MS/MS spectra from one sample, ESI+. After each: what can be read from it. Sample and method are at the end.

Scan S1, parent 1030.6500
1030.6544 999 precursor
693.4271 55
931.5869 48
800.4890 45 C42H66N5O10+
728.5008 31
594.3536 25
818.4973 24
932.5969 23 C47H83N5NaO12+ (loss of C4H6N2O)
801.4833 20
694.4257 15
Best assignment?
C51H89N7NaO13+; most likely C51H89N7O13 as [M+Na]+. No structure assigned. Likely class: Peptidomimetics. (p = 0.96). Retention 629 s.
Candidates for C51H89N7O13 [M+Na]+, with the chance of each: CC(C)CCCCCCCCC1CC(=O)NC(CCC(=O)O)C(=O)NC(CC(C)C)C(=O)NC(CC(C)C)C(=O)NC(C(C)C)C(=O)NC(CC(=O)O)C(=O)NC(CC(C)C)C(=O)NC(C(C)C)C(=O)O1 21%; CCC(C)CCCCCCCC1CC(=O)NC(CCC(=O)O)C(=O)NC(CC(C)C)C(=O)NC(CC(C)C)C(=O)NC(C(C)C)C(=O)NC(CC(=O)O)C(=O)NC(CC(C)C)C(=O)NC(C(C)C)C(=O)O1 5%; something else 74%

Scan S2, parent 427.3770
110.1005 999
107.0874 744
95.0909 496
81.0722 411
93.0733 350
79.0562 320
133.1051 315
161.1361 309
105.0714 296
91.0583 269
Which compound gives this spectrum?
Small ions: 105.0714 C8H9+. Retention 592 s.

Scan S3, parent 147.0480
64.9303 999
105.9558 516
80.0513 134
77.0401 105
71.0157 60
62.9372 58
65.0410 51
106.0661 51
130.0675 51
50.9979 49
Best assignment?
Likely inorganic or metal-containing ion. A better scan would help confirm this. (p = 0.78). Retention 372 s.

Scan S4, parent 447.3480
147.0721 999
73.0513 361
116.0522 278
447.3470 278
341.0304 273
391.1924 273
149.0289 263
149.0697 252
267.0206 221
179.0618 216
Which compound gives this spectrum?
Ion formula probably C26H48NaO4+. A better scan would help confirm this. Some main peaks are unassigned, so the spectrum may be mixed. Retention 891 s.

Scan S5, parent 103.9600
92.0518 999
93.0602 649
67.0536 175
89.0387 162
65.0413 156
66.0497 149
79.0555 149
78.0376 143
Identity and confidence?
Not annotated. Retention 890 s.

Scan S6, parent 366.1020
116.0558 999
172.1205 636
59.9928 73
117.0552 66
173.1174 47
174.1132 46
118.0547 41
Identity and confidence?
Small ions: 172.1205 C6H14N5O+, 117.0552 C5H9O3+. Retention 458 s.

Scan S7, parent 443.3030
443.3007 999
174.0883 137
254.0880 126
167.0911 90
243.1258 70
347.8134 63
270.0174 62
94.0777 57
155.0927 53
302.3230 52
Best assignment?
Small ions: 174.0883 C6H12N3O3+. Retention 387 s.

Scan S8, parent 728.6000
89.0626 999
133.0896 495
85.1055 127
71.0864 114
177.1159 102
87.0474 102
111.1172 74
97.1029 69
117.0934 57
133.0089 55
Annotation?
Small ions: 111.1172 C8H15+, 71.0864 C5H11+. Retention 805 s.

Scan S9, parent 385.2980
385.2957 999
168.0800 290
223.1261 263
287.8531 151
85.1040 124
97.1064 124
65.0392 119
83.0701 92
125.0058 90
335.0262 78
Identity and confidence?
Small ions: 65.0392 C5H5+. Retention 460 s.

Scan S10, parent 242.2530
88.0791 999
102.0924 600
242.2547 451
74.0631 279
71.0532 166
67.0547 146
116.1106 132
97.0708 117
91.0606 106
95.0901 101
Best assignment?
No annotation. Retention 444 s.

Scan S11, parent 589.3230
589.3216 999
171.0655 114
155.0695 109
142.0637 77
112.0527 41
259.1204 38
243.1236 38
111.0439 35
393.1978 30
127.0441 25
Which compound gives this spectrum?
Unassigned. Retention 358 s.

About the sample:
Organism: Bacillus velezensis
Mass spectrometer: Xevo G2 Q-Tof
Preparation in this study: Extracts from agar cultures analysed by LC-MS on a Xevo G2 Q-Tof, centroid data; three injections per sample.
Medium: LB
Treatment: monoculture (no co-culture partner)
Dataset: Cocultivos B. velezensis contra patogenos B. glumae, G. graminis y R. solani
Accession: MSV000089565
